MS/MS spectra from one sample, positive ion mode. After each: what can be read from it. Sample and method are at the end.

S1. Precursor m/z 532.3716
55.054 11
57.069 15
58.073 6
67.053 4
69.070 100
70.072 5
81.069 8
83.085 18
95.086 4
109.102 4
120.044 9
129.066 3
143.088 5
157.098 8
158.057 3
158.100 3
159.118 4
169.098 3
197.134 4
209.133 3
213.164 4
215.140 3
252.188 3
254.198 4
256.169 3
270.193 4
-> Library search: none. Formula: undetermined. Low-mass fragments fit 83.085 C6H11+, 69.070 C5H9+, 57.069 C4H9+, 55.054 C4H7+. RT 193 s.

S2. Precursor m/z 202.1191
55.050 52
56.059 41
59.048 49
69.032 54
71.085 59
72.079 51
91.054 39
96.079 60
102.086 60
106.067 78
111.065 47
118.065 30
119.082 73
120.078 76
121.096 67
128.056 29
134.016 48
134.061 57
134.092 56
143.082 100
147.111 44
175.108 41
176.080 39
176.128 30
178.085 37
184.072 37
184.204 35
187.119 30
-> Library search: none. Formula: undetermined. Losses from the precursor: HCN to 175.108. Low-mass fragments fit 121.096 C4H13N2O2+, 71.085 C5H11+, 59.048 C3H7O+. RT 108 s.

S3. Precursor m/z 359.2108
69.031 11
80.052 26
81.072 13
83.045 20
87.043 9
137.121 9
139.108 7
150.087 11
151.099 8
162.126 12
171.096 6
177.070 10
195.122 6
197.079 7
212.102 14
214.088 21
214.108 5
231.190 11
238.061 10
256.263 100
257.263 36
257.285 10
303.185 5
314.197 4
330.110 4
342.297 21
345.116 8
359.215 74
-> Best ion formula, uncertain: C21H28FN2O2+. A better scan would help confirm this. Some main peaks are unassigned, so the spectrum may be mixed. RT 130 s.

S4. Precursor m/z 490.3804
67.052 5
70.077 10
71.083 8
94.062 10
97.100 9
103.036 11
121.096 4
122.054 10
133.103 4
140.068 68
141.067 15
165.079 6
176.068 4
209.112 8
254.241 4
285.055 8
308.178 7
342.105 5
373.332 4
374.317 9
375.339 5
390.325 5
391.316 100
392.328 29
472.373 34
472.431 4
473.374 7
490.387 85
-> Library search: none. Formula: undetermined. Losses from the precursor: H2O to 472.373. Low-mass fragments fit 97.100 C7H13+. RT 165 s.

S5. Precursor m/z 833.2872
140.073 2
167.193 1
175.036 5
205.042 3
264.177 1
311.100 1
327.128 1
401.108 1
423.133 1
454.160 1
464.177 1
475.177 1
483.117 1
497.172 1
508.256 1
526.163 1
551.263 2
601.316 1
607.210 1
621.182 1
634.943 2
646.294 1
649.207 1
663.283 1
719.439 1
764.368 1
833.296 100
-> Ion C42H50NaO16+, likely [M+Na]+ of C42H50O16; structure open. A better scan would help confirm this. RT 97 s.
Peak formulas, by exact mass: 833.296 = precursor; 497.172 = C25H30NaO9+; 327.128 = C12H23O10+; 175.036 = C8H8NaO3+
Candidates for C42H50O16 [M+Na]+, with the chance of each: 0.16 COc1cc(C(O)C(CO)Oc2c(OC)cc(C3OCC4C(c5cc(OC)c(OC(CO)C(O)c6ccc(O)c(OC)c6)c(OC)c5)OCC34)cc2OC)ccc1O; 0.04 COc1cc(C(O)C(CO)Oc2ccc(C(O)C(CO)Oc3c(OC)cc(C4OCC5C(c6cc(OC)c(O)c(OC)c6)OCC45)cc3OC)cc2OC)ccc1O; 0.03 COc1cc(C(O)C(CO)Oc2c(OC)cc(C(O)C(CO)Oc3c(OC)cc(C4Oc5c(OC)cc(C=CCO)cc5C4CO)cc3OC)cc2OC)ccc1O; 0.03 COc1cc(C(O)C(CO)Oc2c(OC)cc(C3OCC4C(c5cc(OC)c(OC(CO)C(O)c6cccc(O)c6OC)c(OC)c5)OCC34)cc2OC)ccc1O; 0.74 none of these

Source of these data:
Sample origin: Antarctic bacteria
Instrument: Agilent QTOF
Preparation in this study: In situ ethyl acetate extraction of 7-day cultures at 15 °C, dried, resuspended in methanol; 1 µL on Zorbax C8 RRHD column, water/acetonitrile gradient, Agilent QTOF MS/MS at 20 eV.
Data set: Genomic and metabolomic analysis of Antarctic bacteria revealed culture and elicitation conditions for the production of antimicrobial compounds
Keywords: Metabolome, Antarctic, Bacteria
